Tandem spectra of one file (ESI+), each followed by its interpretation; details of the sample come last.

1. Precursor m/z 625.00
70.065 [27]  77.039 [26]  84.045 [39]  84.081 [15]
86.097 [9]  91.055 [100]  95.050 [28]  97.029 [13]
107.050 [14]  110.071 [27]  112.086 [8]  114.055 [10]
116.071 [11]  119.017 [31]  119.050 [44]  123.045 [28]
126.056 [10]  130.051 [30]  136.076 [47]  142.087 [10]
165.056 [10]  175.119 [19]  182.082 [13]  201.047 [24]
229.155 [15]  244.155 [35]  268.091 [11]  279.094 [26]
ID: Reads as inorganic or metal-containing ion. This scan alone may not settle the call. Eluted at 49 s.

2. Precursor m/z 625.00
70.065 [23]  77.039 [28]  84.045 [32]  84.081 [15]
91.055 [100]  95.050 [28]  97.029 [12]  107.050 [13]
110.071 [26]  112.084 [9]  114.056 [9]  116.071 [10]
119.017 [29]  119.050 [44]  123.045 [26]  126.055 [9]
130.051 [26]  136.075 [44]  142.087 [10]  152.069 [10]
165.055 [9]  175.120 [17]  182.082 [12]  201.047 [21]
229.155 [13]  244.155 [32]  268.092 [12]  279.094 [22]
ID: Reads as inorganic or metal-containing ion. This scan alone may not settle the call. Eluted at 50 s.

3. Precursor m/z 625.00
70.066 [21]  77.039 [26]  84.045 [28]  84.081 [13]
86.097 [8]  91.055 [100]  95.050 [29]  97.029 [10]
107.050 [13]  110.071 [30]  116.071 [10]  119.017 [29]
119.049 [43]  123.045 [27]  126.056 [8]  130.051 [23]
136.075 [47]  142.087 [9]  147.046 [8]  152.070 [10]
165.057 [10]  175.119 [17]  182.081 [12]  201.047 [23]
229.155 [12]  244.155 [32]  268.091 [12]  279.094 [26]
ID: Reads as inorganic or metal-containing ion. This scan alone may not settle the call. Eluted at 50 s.

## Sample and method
Source given for the study: cover crops
Preparation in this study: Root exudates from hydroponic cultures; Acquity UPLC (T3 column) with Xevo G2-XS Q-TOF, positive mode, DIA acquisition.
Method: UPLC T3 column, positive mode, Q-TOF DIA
Material: root exudate
Setting: hydroponic
Title: CoverCrop RootExudates LCMS/MS DIA
